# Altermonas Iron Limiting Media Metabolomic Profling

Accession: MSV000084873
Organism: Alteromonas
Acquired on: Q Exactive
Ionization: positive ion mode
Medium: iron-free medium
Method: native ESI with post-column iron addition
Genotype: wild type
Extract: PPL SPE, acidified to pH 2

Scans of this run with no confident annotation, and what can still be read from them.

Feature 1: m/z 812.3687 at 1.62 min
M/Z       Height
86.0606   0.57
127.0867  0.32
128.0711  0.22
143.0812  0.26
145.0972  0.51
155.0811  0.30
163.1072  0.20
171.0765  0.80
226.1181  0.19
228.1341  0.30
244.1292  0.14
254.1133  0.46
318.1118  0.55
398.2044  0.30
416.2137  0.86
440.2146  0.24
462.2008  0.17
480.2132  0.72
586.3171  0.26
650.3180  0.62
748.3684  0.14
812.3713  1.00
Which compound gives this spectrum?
Losses from the precursor: C6H10O5 to 650.3180. Fragments with one fitting formula: 171.0765 C7H11N2O3+, 163.1072 C6H15N2O3+, 145.0972 C6H13N2O2+, 143.0812 C6H11N2O2+, 128.0711 C6H10NO2+, 127.0867 C6H11N2O+, 86.0606 C4H8NO+.

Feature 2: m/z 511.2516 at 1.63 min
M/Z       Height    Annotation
86.0606   0.11      C4H8NO+
115.0869  0.03
127.0867  1.00      C6H11N2O+
132.0654  0.04      C5H10NO3+
143.0815  0.03
155.0814  0.56      C7H11N2O2+
171.0763  0.07      C7H11N2O3+
187.1077  0.45      C8H15N2O3+
226.1188  0.02
228.0978  0.04
229.1181  0.26      C10H17N2O4+
244.1289  0.05      C10H18N3O4+
250.1184  0.08      C12H16N3O3+
268.1290  0.10      C12H18N3O4+
286.1396  0.05      C12H20N3O5+
325.1502  0.15      C14H21N4O5+ loss of C8H14N2O3
357.1767  0.26      C15H25N4O6+ loss of C7H10N2O2
380.1920  0.03
422.2025  0.02
454.2298  0.08      C20H32N5O7+ loss of C2H3NO
493.2415  0.05      C22H33N6O7+ loss of H2O
511.2516  0.67      C22H35N6O8+ precursor
What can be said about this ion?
Tentatively CC(NC(=O)C1CCCN1C(=O)CNC(=O)C1CC(O)CN1C(=O)C1CCCN1C(=O)CN)C(=O)O or a related isomer (C22H34N6O8, [M+H]+).
Possible structures for C22H34N6O8 [M+H]+ (probability): CC(NC(=O)C1CCCN1C(=O)CNC(=O)C1CC(O)CN1C(=O)C1CCCN1C(=O)CN)C(=O)O (45%); other (55%)

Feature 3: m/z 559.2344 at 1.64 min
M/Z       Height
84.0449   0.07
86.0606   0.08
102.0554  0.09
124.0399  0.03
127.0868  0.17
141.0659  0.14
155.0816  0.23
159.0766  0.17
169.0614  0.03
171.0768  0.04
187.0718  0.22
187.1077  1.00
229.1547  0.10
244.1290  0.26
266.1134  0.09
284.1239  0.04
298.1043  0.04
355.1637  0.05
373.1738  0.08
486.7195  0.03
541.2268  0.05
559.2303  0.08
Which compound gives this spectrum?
Fragments with one fitting formula: 159.0766 C6H11N2O3+, 141.0659 C6H9N2O2+, 127.0868 C6H11N2O+, 102.0554 C4H8NO2+, 86.0606 C4H8NO+, 84.0449 C4H6NO+.

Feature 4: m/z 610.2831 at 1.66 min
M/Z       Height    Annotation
86.0606   0.16      C4H8NO+
127.0867  1.00      C6H11N2O+
139.0865  0.03
142.0497  0.03
143.0815  0.04
155.0815  0.49      C7H11N2O2+
167.0815  0.04      C8H11N2O2+
171.0763  0.19      C7H11N2O3+
189.0869  0.55      C7H13N2O4+
211.1077  0.07      C10H15N2O3+
222.1235  0.04      C11H16N3O2+
228.0978  0.05      C9H14N3O4+
250.1185  0.14      C12H16N3O3+
268.1289  0.15      C12H18N3O4+
286.1396  0.96
297.1551  0.04
325.1503  0.13
422.2032  0.13
456.2088  0.16      C19H30N5O8+ loss of C7H10N2O2
553.2612  0.09      C24H37N6O9+ loss of C2H3NO
592.2717  0.04
610.2834  0.85      C26H40N7O10+ precursor
Which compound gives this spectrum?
Tentatively NCC(=O)N1CCCC1C(=O)N1CC(O)CC1C(=O)NCC(=O)N1CCCC1C(=O)N1CC(O)CC1C(=O)NCC(=O)O or a related isomer (C26H39N7O10, [M+H]+).
Possible structures for C26H39N7O10 [M+H]+ (probability): NCC(=O)N1CCCC1C(=O)N1CC(O)CC1C(=O)NCC(=O)N1CCCC1C(=O)N1CC(O)CC1C(=O)NCC(=O)O (62%); other (38%)

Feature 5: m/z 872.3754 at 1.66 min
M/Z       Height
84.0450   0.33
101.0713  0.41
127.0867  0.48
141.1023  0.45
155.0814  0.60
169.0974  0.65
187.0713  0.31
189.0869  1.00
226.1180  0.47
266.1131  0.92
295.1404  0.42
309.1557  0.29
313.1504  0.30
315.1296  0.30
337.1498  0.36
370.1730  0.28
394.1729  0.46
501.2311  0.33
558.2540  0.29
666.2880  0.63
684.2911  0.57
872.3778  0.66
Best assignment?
Fragments with one fitting formula: 127.0867 C6H11N2O+, 101.0713 C4H9N2O+, 84.0450 C4H6NO+.

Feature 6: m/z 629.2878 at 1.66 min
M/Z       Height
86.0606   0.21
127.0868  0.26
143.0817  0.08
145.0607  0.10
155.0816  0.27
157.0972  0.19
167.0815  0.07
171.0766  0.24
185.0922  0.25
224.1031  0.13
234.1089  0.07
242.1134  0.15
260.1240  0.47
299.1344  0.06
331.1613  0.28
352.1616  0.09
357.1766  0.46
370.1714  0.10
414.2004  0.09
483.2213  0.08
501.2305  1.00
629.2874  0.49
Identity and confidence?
Candidate ion formulas, none certain: C24H45N4O15+ (100% of fragment height). Fragments with one fitting formula: 145.0607 C5H9N2O3+, 143.0817 C6H11N2O2+, 127.0868 C6H11N2O+, 86.0606 C4H8NO+.

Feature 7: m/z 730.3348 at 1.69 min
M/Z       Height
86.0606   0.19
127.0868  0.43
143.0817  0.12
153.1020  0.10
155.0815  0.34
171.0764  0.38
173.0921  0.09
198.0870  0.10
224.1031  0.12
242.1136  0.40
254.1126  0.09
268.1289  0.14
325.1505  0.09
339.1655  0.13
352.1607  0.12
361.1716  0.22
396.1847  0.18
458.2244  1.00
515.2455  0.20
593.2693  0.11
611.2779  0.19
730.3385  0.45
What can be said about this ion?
Candidate ion formulas, none certain: C28H52N5O17+ (100% of fragment height). Fragments with one fitting formula: 173.0921 C7H13N2O3+, 171.0764 C7H11N2O3+, 143.0817 C6H11N2O2+, 127.0868 C6H11N2O+, 86.0606 C4H8NO+.

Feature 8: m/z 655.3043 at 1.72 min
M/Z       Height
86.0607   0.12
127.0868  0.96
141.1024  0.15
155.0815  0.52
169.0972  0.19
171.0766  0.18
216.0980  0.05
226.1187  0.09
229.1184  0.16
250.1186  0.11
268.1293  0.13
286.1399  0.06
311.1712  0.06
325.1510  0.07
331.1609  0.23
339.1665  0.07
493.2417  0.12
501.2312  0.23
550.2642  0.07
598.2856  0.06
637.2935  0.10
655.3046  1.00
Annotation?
Candidate ion formulas, none certain: C31H47N2O13+ (100% of fragment height). Losses from the precursor: H2O to 637.2935. Fragments with one fitting formula: 141.1024 C7H13N2O+, 127.0868 C6H11N2O+, 86.0607 C4H8NO+.

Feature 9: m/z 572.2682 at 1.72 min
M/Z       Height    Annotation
86.0605   0.36      C4H8NO+
116.0710  0.12      C5H10NO2+
127.0867  0.76      C6H11N2O+
129.1023  0.10      C6H13N2O+
131.0814  0.10      C5H11N2O2+
143.0817  0.09      C6H11N2O2+
155.0815  0.55      C7H11N2O2+
159.0764  0.15      C6H11N2O3+
171.0764  0.20      C7H11N2O3+
173.0919  0.11      C7H13N2O3+
189.0871  0.18      C7H13N2O4+
216.0974  0.10      C8H14N3O4+
254.1136  0.14
260.1239  0.82      C10H18N3O5+
268.1280  0.12
286.1395  0.16
295.1398  0.11
310.1278  0.10      C15H20NO6+
313.1485  0.14
357.1768  1.00
414.1985  0.50      C17H28N5O7+ loss of C6H10N2O3
572.2606  0.41
Identity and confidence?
Tentative composition C23H38N7O10+.

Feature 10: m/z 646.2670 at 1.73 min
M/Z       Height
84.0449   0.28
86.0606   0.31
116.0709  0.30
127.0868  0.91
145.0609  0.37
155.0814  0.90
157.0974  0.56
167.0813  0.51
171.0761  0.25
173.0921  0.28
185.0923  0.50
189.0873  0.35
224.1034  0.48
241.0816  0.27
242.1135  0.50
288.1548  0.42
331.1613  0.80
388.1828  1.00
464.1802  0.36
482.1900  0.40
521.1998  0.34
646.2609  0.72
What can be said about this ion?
Candidate ion formulas, none certain: C24H44N3O17+ (100% of fragment height). Fragments with one fitting formula: 173.0921 C7H13N2O3+, 171.0761 C7H11N2O3+, 157.0974 C7H13N2O2+, 145.0609 C5H9N2O3+, 127.0868 C6H11N2O+, 116.0709 C5H10NO2+, 86.0606 C4H8NO+, 84.0449 C4H6NO+.

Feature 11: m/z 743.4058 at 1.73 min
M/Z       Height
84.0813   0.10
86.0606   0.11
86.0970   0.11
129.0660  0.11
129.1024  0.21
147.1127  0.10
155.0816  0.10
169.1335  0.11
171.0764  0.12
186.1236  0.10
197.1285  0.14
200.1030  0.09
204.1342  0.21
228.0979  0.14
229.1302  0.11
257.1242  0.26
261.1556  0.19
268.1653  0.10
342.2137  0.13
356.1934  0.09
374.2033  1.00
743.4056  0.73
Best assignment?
Fragments with one fitting formula: 171.0764 C7H11N2O3+, 147.1127 C6H15N2O2+, 129.1024 C6H13N2O+, 129.0660 C5H9N2O2+, 86.0970 C5H12N+, 86.0606 C4H8NO+, 84.0813 C5H10N+.

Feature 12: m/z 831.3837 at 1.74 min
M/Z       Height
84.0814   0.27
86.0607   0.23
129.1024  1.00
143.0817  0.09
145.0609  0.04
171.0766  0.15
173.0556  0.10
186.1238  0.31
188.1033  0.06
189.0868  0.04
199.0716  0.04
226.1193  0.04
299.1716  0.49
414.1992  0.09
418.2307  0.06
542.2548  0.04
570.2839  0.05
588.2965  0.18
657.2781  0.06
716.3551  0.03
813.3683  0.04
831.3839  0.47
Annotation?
Fragments with one fitting formula: 173.0556 C6H9N2O4+, 143.0817 C6H11N2O2+, 129.1024 C6H13N2O+, 86.0607 C4H8NO+, 84.0814 C5H10N+.

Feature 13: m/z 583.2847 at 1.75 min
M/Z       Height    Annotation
84.0451   0.05      C4H6NO+
86.0606   0.03
101.0714  0.13      C4H9N2O+
115.0867  0.10      C5H11N2O+
127.0868  0.16      C6H11N2O+
155.0816  0.21      C7H11N2O2+
186.0875  0.06      C7H12N3O3+
187.0712  0.12      C7H11N2O4+
198.1240  0.06      C9H16N3O2+
204.0979  0.08      C7H14N3O4+
208.1088  0.02
226.1186  0.23      C10H16N3O3+
269.1604  0.05
283.1396  0.06
284.1241  0.12
301.1507  0.38
335.1708  0.05
352.1981  0.03
358.1741  0.12
380.1922  0.11
455.2252  1.00
583.2928  0.18
Identity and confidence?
C24H39N8O9+; most likely C24H38N8O9 as [M+H]+. No structure assigned.
Possible structures for C24H38N8O9 [M+H]+ (probability): NCC(=O)N1CCCC1C(=O)NC(CCC(N)=O)C(=O)NCC(=O)N1CCCC1C(=O)NC(CCC(N)=O)C(=O)O (43%); NC(=O)CCC(N)C(=O)NCC(=O)N1CCCC1C(=O)NC(CCC(N)=O)C(=O)NCC(=O)N1CCCC1C(=O)O (16%); other (41%)

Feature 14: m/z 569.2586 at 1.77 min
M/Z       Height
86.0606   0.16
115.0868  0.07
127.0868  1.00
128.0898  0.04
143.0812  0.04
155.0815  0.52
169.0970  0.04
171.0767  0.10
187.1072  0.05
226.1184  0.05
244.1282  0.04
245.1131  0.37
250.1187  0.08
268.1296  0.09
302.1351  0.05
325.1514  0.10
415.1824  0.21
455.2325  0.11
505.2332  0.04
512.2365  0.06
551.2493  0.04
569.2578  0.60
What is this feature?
Fragments with one fitting formula: 127.0868 C6H11N2O+, 115.0868 C5H11N2O+, 86.0606 C4H8NO+.

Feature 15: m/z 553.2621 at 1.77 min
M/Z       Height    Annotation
86.0606   0.13      C4H8NO+
127.0867  0.91      C6H11N2O+
132.0656  0.14      C5H10NO3+
139.0867  0.02
143.0815  0.03
155.0815  0.46      C7H11N2O2+
167.0814  0.03
171.0763  0.15      C7H11N2O3+
211.1079  0.03
222.1236  0.03
228.0976  0.04
229.1182  1.00      C10H17N2O4+
250.1186  0.12      C12H16N3O3+
268.1290  0.14      C12H18N3O4+
286.1390  0.04      C12H20N3O5+
297.1553  0.03
325.1505  0.13
399.1871  0.18      C17H27N4O7+ loss of C7H10N2O2
422.2031  0.15      C19H28N5O6+ loss of C5H9NO3
496.2396  0.08      C22H34N5O8+ loss of C2H3NO
535.2505  0.04
553.2617  0.57      C24H37N6O9+ precursor
What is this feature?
Tentatively NCC(=O)N1CCCC1C(=O)N1CC(O)CC1C(=O)NCC(=O)N1CCCC1C(=O)N1CC(O)CC1C(=O)O or a related isomer (C24H36N6O9, [M+H]+).
Possible structures for C24H36N6O9 [M+H]+ (probability): NCC(=O)N1CCCC1C(=O)N1CC(O)CC1C(=O)NCC(=O)N1CCCC1C(=O)N1CC(O)CC1C(=O)O (55%); other (45%)

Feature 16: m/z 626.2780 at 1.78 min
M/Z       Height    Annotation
86.0606   0.09      C4H8NO+
127.0867  1.00      C6H11N2O+
155.0815  0.43      C7H11N2O2+
171.0763  0.09      C7H11N2O3+
187.0715  0.05      C7H11N2O4+
199.1078  0.09      C9H15N2O3+
211.1082  0.04
227.1026  0.13      C10H15N2O4+
228.0979  0.03
250.1186  0.08      C12H16N3O3+
268.1288  0.10      C12H18N3O4+
284.1237  0.05      C12H18N3O5+
302.1345  0.31
325.1505  0.06
359.1563  0.03
397.1724  0.05
472.2042  0.23      C19H30N5O9+ loss of C7H10N2O2
512.2545  0.03
551.2451  0.04      C24H35N6O9+ loss of C2H5NO2
569.2560  0.07      C24H37N6O10+ loss of C2H3NO
608.2682  0.03
626.2778  0.61      C26H40N7O11+ precursor
Best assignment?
C26H40N7O11+; most likely C26H39N7O11 as [M+H]+. No structure assigned.

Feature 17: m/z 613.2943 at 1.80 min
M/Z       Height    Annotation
127.0867  0.33      C6H11N2O+
141.1021  0.19      C7H13N2O+
155.0814  0.45      C7H11N2O2+
157.0970  0.15      C7H13N2O2+
167.0815  0.14      C8H11N2O2+
169.0970  0.35      C8H13N2O2+
185.0919  0.09      C8H13N2O3+
224.1028  0.26      C10H14N3O3+
226.1184  0.28      C10H16N3O3+
242.1134  0.17      C10H16N3O4+
244.1290  0.85      C10H18N3O4+
295.1400  0.12
301.1503  0.36
313.1503  0.07
352.1614  0.18
370.1718  0.18
467.2248  0.08      C20H31N6O7+ loss of C5H10N2O3
485.2356  0.40
520.2512  0.11      C23H34N7O7+ loss of C2H7NO3
538.2615  0.13      C23H36N7O8+ loss of C2H5NO2
595.2825  0.07      C25H39N8O9+ loss of H2O
613.2937  1.00      C25H41N8O10+ precursor
Best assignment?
C25H41N8O10+; most likely C25H40N8O10 as [M+H]+. No structure assigned.

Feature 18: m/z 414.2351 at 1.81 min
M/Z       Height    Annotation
127.0867  0.57      C6H11N2O+
143.1178  0.25      C7H15N2O+
155.0814  0.65      C7H11N2O2+
167.0815  0.05      C8H11N2O2+
171.1126  0.09      C8H15N2O2+
187.1077  0.78      C8H15N2O3+
226.1185  0.06      C10H16N3O3+ loss of C8H16N2O3
227.1026  0.06      C10H15N2O4+ loss of C8H17N3O2
228.1340  0.04
244.1290  1.00      C10H18N3O4+ loss of C8H14N2O2
343.1972  0.02
353.1817  0.12      C16H25N4O5+ loss of C2H7NO
396.2240  0.08      C18H30N5O5+ loss of H2O
414.2348  0.12      C18H32N5O6+ precursor
Which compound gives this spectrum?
Likely CC(N)C(=O)NC(C(=O)NCC(=O)N1CCCC1C(=O)NC(C)C(=O)O)C(C)C or a close isomer (C18H31N5O6, [M+H]+).
Possible structures for C18H31N5O6 [M+H]+ (probability): CC(N)C(=O)NC(C(=O)NCC(=O)N1CCCC1C(=O)NC(C)C(=O)O)C(C)C (73%); other (27%)

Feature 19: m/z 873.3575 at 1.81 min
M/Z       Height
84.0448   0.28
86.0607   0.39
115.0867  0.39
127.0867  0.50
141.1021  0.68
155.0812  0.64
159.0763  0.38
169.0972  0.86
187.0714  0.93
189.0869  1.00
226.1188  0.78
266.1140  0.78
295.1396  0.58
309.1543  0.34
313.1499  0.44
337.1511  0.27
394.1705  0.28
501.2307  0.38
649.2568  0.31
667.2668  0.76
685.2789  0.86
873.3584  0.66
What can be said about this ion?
Fragments with one fitting formula: 159.0763 C6H11N2O3+, 127.0867 C6H11N2O+, 115.0867 C5H11N2O+, 86.0607 C4H8NO+, 84.0448 C4H6NO+.

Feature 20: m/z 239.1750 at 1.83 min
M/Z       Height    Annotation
84.0813   1.00      C5H10N+ loss of C8H13NO2
156.1019  0.14      C8H14NO2+ loss of C5H9N
239.1750  0.14      C13H23N2O2+ precursor
Identity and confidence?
C13H23N2O2+; most likely C13H22N2O2 as [M+H]+. No structure assigned.

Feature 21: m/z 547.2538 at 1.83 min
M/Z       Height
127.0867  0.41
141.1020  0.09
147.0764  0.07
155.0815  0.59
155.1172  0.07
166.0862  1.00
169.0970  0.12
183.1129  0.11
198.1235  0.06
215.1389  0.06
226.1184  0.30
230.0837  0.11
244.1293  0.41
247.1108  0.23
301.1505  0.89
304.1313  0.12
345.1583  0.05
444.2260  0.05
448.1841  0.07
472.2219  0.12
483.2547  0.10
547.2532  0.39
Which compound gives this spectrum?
Losses from the precursor: C2H5NO2 to 472.2219. Fragments with one fitting formula: 147.0764 C5H11N2O3+, 127.0867 C6H11N2O+.

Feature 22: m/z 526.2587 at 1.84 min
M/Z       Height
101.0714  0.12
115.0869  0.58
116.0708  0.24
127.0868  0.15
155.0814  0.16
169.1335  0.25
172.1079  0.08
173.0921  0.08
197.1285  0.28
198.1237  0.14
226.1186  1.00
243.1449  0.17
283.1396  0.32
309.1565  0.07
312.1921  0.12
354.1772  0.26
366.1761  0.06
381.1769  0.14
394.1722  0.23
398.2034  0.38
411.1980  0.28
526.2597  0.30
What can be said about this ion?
Fragments with one fitting formula: 173.0921 C7H13N2O3+, 127.0868 C6H11N2O+, 116.0708 C5H10NO2+, 115.0869 C5H11N2O+, 101.0714 C4H9N2O+.
